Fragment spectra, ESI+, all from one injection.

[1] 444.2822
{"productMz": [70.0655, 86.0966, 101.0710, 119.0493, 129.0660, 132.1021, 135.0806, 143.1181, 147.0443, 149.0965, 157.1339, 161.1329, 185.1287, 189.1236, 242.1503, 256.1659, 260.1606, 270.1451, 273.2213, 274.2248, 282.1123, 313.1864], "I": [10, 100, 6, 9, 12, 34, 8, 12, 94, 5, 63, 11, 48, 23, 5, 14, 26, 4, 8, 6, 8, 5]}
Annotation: Likely formula C20H37N5O6 ([M+H]+, ion C20H38N5O6+). RT 484 s.
Fragment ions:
313.1864 C14H25N4O4+
274.2248 C12H28N5O2+
270.1451 C12H20N3O4+
260.1606 C11H22N3O4+
256.1659 C12H22N3O3+
242.1503 C11H20N3O3+
189.1236 C8H17N2O3+
185.1287 C9H17N2O2+
161.1329 C12H17+
157.1339 C8H17N2O+
149.0965 C10H13O+
147.0443 C9H7O2+
143.1181 C7H15N2O+
135.0806 C9H11O+
132.1021 C6H14NO2+
129.0660 C5H9N2O2+
119.0493 C8H7O+
101.0710 C4H9N2O+
86.0966 C5H12N+
70.0655 C4H8N+

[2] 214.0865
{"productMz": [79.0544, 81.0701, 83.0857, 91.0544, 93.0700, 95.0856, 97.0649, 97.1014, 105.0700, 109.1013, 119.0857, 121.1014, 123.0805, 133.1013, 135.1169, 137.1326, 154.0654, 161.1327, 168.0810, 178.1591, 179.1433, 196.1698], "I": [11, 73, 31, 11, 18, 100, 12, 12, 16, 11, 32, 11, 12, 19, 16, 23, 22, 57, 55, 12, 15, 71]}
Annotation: The ion is C13H12NO2+. This scan alone may not settle the call. RT 487 s.

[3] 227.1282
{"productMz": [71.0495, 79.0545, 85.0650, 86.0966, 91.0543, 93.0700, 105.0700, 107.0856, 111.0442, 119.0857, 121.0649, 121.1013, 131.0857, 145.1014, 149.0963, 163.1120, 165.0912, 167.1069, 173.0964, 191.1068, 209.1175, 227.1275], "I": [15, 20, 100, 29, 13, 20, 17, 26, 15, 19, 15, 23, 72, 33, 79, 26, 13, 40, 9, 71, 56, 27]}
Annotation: Neutral losses: H2O to 209.1175, 2 H2O to 191.1068, C2H4O2 to 167.1069, CH2O2 + H2O to 163.1120. Fragments with one fitting formula: 163.1120 C11H15O+, 149.0963 C10H13O+, 121.1013 C9H13+, 121.0649 C8H9O+, 119.0857 C9H11+, 111.0442 C6H7O2+, 107.0856 C8H11+, 105.0700 C8H9+, 93.0700 C7H9+, 91.0543 C7H7+, 86.0966 C5H12N+, 85.0650 C5H9O+, 79.0545 C6H7+, 71.0495 C4H7O+. Commonly read as 86.0966 (leucine or isoleucine immonium), though other structures fit. Formula: undetermined. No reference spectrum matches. RT 488 s.

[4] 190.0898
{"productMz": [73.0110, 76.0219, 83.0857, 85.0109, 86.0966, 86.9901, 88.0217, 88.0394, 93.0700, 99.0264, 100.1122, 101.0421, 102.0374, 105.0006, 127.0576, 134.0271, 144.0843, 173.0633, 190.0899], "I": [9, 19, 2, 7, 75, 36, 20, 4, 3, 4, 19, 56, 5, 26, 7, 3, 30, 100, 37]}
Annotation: [M+H]+ of C8H15NO2S; best candidate, uncertain: 2-(2-methylpropyl)-1,3-thiazolidine-4-carboxylic acid, CC(C)CC1NC(C(=O)O)CS1. Likely class: Carboxylic acids and derivatives. RT 489 s.
Ranked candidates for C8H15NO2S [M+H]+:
68% 2-(2-methylpropyl)-1,3-thiazolidine-4-carboxylic acid, CC(C)CC1NC(C(=O)O)CS1
5% 2-butan-2-yl-1,3-thiazolidine-4-carboxylic acid, CCC(C)C1NC(C(=O)O)CS1
27% other
Fragment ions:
190.0899 C8H16NO2S+ precursor
173.0633 C8H13O2S+ (loss of NH3)
144.0843 C7H14NS+ (loss of CH2O2)
127.0576 C7H11S+ (loss of CH5NO2)
105.0006 C3H5O2S+ (loss of C5H11N)
102.0374 C4H8NS+ (loss of C4H8O2)
101.0421 C5H9S+ (loss of C3H7NO2)
100.1122 C6H14N+ (loss of C2H2O2S)
99.0264 C5H7S+ (loss of C3H9NO2)
88.0217 C3H6NS+
86.9901 C3H3OS+
86.0966 C5H12N+
85.0109 C4H5S+
76.0219 C2H6NS+
73.0110 C3H5S+

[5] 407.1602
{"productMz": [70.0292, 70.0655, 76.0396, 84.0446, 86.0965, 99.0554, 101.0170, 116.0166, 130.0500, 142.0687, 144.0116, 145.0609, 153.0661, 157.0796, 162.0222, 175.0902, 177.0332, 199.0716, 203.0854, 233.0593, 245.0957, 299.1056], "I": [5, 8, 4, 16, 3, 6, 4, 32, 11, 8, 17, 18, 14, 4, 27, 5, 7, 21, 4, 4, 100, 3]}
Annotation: Tentative composition C15H27N4O7S+. RT 489 s.
Fragment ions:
245.0957 C10H17N2O3S+
199.0716 C8H11N2O4+
175.0902 C7H15N2OS+
162.0222 C5H8NO3S+
153.0661 C7H9N2O2+
145.0609 C5H9N2O3+
144.0116 C5H6NO2S+
142.0687 C7H12NS+
130.0500 C5H8NO3+
116.0166 C4H6NOS+
101.0170 C3H5N2S+
99.0554 C4H7N2O+
84.0446 C4H6NO+
76.0396 C2H6NO2+
70.0655 C4H8N+
70.0292 C3H4NO+

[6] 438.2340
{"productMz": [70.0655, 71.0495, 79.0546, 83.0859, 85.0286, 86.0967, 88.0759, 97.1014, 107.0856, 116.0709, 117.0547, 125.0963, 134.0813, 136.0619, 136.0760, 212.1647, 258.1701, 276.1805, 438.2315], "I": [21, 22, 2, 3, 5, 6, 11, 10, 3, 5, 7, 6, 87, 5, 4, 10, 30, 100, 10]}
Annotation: Tentative composition C19H36NO10+. RT 490 s.
Fragment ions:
438.2315 C19H36NO10+ precursor
276.1805 C13H26NO5+
258.1701 C13H24NO4+
212.1647 C12H22NO2+
136.0760 C8H10NO+
134.0813 C5H12NO3+
125.0963 C8H13O+
117.0547 C5H9O3+
116.0709 C5H10NO2+
97.1014 C7H13+
88.0759 C4H10NO+
86.0967 C5H12N+
85.0286 C4H5O2+
71.0495 C4H7O+
70.0655 C4H8N+

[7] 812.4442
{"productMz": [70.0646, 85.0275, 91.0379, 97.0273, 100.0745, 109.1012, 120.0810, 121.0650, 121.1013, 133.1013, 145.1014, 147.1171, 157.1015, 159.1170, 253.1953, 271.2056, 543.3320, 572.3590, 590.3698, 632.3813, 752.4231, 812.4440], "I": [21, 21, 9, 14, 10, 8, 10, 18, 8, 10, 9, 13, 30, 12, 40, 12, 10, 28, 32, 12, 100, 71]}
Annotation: Tentative composition C41H66NO15+. RT 490 s.
Fragment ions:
812.4440 C41H66NO15+ precursor
752.4231 C39H62NO13+ (loss of C2H4O2)
632.3813 C35H54NO9+
590.3698 C33H52NO8+
572.3590 C33H50NO7+
543.3320 C32H47O7+
271.2056 C19H27O+
253.1953 C19H25+
159.1170 C12H15+
157.1015 C12H13+
147.1171 C11H15+
145.1014 C11H13+
133.1013 C10H13+
121.1013 C9H13+
121.0650 C8H9O+
120.0810 C8H10N+
109.1012 C8H13+
70.0646 C4H8N+

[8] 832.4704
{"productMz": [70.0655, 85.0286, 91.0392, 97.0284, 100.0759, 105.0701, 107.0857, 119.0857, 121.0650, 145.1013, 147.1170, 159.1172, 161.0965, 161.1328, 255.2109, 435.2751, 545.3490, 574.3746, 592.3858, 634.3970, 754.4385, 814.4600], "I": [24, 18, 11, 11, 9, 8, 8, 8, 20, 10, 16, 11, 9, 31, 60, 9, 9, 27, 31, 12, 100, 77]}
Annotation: Tentative composition C41H70NO16+. RT 492 s.
Fragment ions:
814.4600 C41H68NO15+ (loss of H2O)
754.4385 C39H64NO13+ (loss of C2H6O3)
634.3970 C35H56NO9+
592.3858 C33H54NO8+
574.3746 C33H52NO7+
545.3490 C32H49O7+
435.2751 C25H39O6+
255.2109 C19H27+
161.1328 C12H17+
161.0965 C11H13O+
159.1172 C12H15+
147.1170 C11H15+
145.1013 C11H13+
121.0650 C8H9O+
119.0857 C9H11+
107.0857 C8H11+
105.0701 C8H9+
100.0759 C5H10NO+
97.0284 C5H5O2+
91.0392 C3H7O3+
85.0286 C4H5O2+
70.0655 C4H8N+

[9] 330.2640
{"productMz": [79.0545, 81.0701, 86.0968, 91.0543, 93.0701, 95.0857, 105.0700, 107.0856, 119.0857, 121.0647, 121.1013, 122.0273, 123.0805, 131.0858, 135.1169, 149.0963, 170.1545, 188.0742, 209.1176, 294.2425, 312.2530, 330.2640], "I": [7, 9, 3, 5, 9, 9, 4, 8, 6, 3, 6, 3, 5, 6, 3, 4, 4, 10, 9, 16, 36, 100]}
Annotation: Likely formula C18H35NO4 ([M+H]+, ion C18H36NO4+). This scan alone may not settle the call. RT 493 s.
Ranked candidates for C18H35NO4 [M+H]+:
8% CC1NC(CCCCCCCCCC(O)CC(=O)O)CCC1O
4% CC(O)C1CCC(CCCCCCCCCC(O)CC(=O)O)N1
88% other
Fragment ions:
330.2640 C18H36NO4+ precursor
312.2530 C18H34NO3+ (loss of H2O)
294.2425 C18H32NO2+ (loss of 2 H2O)
170.1545 C10H20NO+
149.0963 C10H13O+
135.1169 C10H15+
131.0858 C10H11+
123.0805 C8H11O+
121.1013 C9H13+
121.0647 C8H9O+
119.0857 C9H11+
107.0856 C8H11+
105.0700 C8H9+
95.0857 C7H11+
93.0701 C7H9+
91.0543 C7H7+
86.0968 C5H12N+
81.0701 C6H9+
79.0545 C6H7+

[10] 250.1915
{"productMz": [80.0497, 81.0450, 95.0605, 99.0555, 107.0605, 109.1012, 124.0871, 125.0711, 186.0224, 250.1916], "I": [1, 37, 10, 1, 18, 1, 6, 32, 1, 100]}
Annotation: Tentative composition C14H24N3O+. RT 493 s.
Fragment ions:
250.1916 C14H24N3O+ precursor
125.0711 C6H9N2O+
124.0871 C6H10N3+
107.0605 C6H7N2+
95.0605 C5H7N2+
81.0450 C4H5N2+

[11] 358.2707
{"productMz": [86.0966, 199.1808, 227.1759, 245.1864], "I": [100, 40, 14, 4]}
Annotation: Likely formula C18H35N3O4 ([M+H]+, ion C18H36N3O4+). RT 495 s.
Ranked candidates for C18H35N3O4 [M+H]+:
15% Leu-leu-leu, CC(C)CC(N)C(=O)NC(CC(C)C)C(=O)NC(CC(C)C)C(=O)O
4% Ile-Ile-Ile, CCC(C)C(N)C(=O)NC(C(=O)NC(C(=O)O)C(C)CC)C(C)CC
81% other
Fragment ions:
245.1864 C12H25N2O3+
227.1759 C12H23N2O2+
199.1808 C11H23N2O+
86.0966 C5H12N+

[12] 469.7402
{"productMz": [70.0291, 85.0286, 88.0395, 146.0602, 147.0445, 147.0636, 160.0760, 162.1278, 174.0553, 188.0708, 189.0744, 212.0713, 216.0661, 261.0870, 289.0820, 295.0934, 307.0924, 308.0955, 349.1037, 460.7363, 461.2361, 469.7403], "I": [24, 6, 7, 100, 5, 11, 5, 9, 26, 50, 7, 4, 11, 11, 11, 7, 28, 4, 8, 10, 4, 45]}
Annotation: Fragments with one fitting formula: 162.1278 C11H16N+, 88.0395 C3H6NO2+, 85.0286 C4H5O2+, 70.0291 C3H4NO+. Formula: undetermined. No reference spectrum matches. RT 497 s.

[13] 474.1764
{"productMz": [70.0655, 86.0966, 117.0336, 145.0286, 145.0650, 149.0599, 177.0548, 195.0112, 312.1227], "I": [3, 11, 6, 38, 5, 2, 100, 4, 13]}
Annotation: Likely formula C24H27NO9 ([M+H]+, ion C24H28NO9+). RT 498 s.
Fragment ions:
312.1227 C18H18NO4+
177.0548 C10H9O3+
145.0650 C10H9O+
145.0286 C9H5O2+
117.0336 C8H5O+
86.0966 C5H12N+

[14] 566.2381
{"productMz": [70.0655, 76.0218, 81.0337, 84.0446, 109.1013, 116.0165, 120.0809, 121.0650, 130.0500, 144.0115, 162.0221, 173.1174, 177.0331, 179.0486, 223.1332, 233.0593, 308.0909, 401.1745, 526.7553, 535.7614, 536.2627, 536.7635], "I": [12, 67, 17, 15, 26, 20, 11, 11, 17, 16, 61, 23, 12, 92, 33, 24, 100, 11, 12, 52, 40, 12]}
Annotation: Tentative composition C23H40N3O11S+. RT 506 s.
Fragment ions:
401.1745 C18H29N2O6S+
308.0909 C10H18N3O6S+
223.1332 C13H19O3+
173.1174 C9H17O3+
162.0221 C5H8NO3S+
144.0115 C5H6NO2S+
130.0500 C5H8NO3+
121.0650 C8H9O+
120.0809 C8H10N+
116.0165 C4H6NOS+
109.1013 C8H13+
84.0446 C4H6NO+
81.0337 C5H5O+
76.0218 C2H6NS+
70.0655 C4H8N+

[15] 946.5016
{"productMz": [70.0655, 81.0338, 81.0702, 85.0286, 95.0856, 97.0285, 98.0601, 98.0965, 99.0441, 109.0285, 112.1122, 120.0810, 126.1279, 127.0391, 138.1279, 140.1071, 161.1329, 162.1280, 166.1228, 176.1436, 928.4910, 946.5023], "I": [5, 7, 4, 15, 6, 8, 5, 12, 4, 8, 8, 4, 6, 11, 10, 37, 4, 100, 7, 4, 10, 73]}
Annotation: Likely formula C46H75NO19 ([M+H]+, ion C46H76NO19+). RT 506 s.
Fragment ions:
946.5023 C46H76NO19+ precursor
928.4910 C46H74NO18+ (loss of H2O)
166.1228 C10H16NO+
162.1280 C11H16N+
140.1071 C8H14NO+
138.1279 C9H16N+
127.0391 C6H7O3+
126.1279 C8H16N+
120.0810 C8H10N+
112.1122 C7H14N+
109.0285 C6H5O2+
98.0965 C6H12N+
98.0601 C5H8NO+
97.0285 C5H5O2+
95.0856 C7H11+
85.0286 C4H5O2+
81.0702 C6H9+
81.0338 C5H5O+
70.0655 C4H8N+

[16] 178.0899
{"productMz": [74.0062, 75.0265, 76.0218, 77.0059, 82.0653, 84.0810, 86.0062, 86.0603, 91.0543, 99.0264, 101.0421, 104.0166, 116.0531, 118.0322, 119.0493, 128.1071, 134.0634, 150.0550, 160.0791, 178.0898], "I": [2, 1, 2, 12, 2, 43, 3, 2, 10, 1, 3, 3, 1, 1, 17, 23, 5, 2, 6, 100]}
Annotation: Tentative composition C7H16NO2S+. RT 508 s.
Fragment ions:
178.0898 C7H16NO2S+ precursor
160.0791 C7H14NOS+ (loss of H2O)
134.0634 C5H12NOS+ (loss of C2H4O)
128.1071 C7H14NO+ (loss of H2OS)
104.0166 C3H6NOS+ (loss of C4H10O)
101.0421 C5H9S+ (loss of C2H7NO2)
91.0543 C7H7+ (loss of H9NO2S)
86.0062 C3H4NS+ (loss of C4H12O2)
84.0810 C5H10N+ (loss of C2H6O2S)
82.0653 C5H8N+ (loss of C2H8O2S)
77.0059 C2H5OS+
74.0062 C2H4NS+

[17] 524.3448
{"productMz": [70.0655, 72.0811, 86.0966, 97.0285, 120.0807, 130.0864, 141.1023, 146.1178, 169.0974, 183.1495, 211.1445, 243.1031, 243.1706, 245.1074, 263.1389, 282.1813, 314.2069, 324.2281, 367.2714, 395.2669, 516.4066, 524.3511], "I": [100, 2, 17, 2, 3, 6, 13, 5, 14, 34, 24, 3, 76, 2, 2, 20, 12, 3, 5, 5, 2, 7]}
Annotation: Likely formula C26H45N5O6 ([M+H]+, ion C26H46N5O6+). RT 509 s.
Fragment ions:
524.3511 C26H46N5O6+ precursor
395.2669 C20H35N4O4+
367.2714 C19H35N4O3+
314.2069 C15H28N3O4+
282.1813 C14H24N3O3+
243.1706 C12H23N2O3+
211.1445 C11H19N2O2+
183.1495 C10H19N2O+
169.0974 C8H13N2O2+
146.1178 C7H16NO2+
141.1023 C7H13N2O+
130.0864 C6H12NO2+
86.0966 C5H12N+
70.0655 C4H8N+

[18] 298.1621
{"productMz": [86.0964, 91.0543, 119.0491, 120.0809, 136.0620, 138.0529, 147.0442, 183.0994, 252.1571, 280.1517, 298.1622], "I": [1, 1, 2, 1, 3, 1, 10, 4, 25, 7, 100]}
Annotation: Neutral losses: H2O to 280.1517, CH2O2 to 252.1571. Fragments with one fitting formula: 136.0620 C5H6N5+. Tentative formulas, best first: C13H25NNaO5+, score 0.38. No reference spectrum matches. RT 513 s.

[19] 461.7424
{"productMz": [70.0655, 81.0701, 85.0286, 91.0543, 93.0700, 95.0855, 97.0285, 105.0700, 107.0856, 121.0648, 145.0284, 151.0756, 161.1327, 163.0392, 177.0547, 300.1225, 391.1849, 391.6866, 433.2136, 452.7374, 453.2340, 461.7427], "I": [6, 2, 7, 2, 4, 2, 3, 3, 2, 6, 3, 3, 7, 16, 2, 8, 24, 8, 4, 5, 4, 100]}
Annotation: Fragments with one fitting formula: 161.1327 C12H17+, 121.0648 C8H9O+, 107.0856 C8H11+, 105.0700 C8H9+, 97.0285 C5H5O2+, 95.0855 C7H11+, 93.0700 C7H9+, 91.0543 C7H7+, 85.0286 C4H5O2+, 81.0701 C6H9+, 70.0655 C4H8N+. Commonly read as 70.0655 (proline immonium), though other structures fit. Formula: undetermined. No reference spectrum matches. RT 515 s.

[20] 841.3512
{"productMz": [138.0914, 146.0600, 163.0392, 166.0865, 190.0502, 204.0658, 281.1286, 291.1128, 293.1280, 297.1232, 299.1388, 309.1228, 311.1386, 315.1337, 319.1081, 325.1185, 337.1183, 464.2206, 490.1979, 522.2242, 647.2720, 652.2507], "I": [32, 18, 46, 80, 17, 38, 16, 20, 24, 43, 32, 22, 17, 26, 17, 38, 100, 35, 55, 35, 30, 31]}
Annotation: [M+H]+ of C41H52N4O15; a weak lead is COC(=O)C1C(=O)c2c([nH]c(Cc3[nH]c(C=O)c(C)c3CCOC3OC(CO)C(O)C(O)C3O)c2C)C1c1[nH]c(CC2NC(=O)C(C(O)CO)=C2C)c(C)c1CCC(=O)O or something close to it. Likely class: Tetrapyrroles and derivatives. RT 516 s.
Ranked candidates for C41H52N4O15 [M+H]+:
55% COC(=O)C1C(=O)c2c([nH]c(Cc3[nH]c(C=O)c(C)c3CCOC3OC(CO)C(O)C(O)C3O)c2C)C1c1[nH]c(CC2NC(=O)C(C(O)CO)=C2C)c(C)c1CCC(=O)O
3% COC(=O)C1C(=O)c2c([nH]c(Cc3[nH]c(C=O)c(C)c3CCO)c2C)C1c1[nH]c(CC2NC(=O)C(C(O)CO)=C2C)c(C)c1CCC(=O)OC1OC(CO)C(O)C(O)C1O (in silico)
42% other
Fragment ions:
652.2507 C33H38N3O11+
522.2242 C28H32N3O7+
490.1979 C27H28N3O6+
337.1183 C19H17N2O4+
325.1185 C18H17N2O4+
319.1081 C19H15N2O3+
315.1337 C17H19N2O4+
311.1386 C18H19N2O3+
309.1228 C18H17N2O3+
299.1388 C17H19N2O3+
297.1232 C17H17N2O3+
293.1280 C18H17N2O2+
291.1128 C18H15N2O2+
281.1286 C17H17N2O2+
204.0658 C11H10NO3+
190.0502 C10H8NO3+
166.0865 C9H12NO2+
163.0392 C9H7O3+
146.0600 C9H8NO+
138.0914 C8H12NO+

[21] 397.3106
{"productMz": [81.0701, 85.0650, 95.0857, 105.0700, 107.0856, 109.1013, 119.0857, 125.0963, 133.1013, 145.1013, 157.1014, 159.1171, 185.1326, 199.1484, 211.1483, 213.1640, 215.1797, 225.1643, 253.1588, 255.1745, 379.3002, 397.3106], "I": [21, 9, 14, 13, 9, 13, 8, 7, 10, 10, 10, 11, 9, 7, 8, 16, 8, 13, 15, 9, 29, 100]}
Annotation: Neutral losses: H2O to 379.3002. Fragments with one fitting formula: 159.1171 C12H15+, 157.1014 C12H13+, 145.1013 C11H13+, 133.1013 C10H13+, 125.0963 C8H13O+, 119.0857 C9H11+, 109.1013 C8H13+, 107.0856 C8H11+, 105.0700 C8H9+, 95.0857 C7H11+, 85.0650 C5H9O+, 81.0701 C6H9+. Formula: undetermined. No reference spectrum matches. RT 522 s.

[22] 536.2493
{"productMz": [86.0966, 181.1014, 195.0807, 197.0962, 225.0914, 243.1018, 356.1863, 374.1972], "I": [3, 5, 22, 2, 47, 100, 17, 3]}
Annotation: Likely formula C27H37NO10 ([M+H]+, ion C27H38NO10+). RT 522 s.
Fragment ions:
356.1863 C21H26NO4+
243.1018 C15H15O3+
225.0914 C15H13O2+
195.0807 C14H11O+
181.1014 C14H13+

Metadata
Study organism: Solanum lycopersicum
Instrument: Q Exactive
This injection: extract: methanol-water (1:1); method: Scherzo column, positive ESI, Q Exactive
Title: Tomato Endophyte Positive Mode
Keywords: Tomato, Endophyte
MassIVE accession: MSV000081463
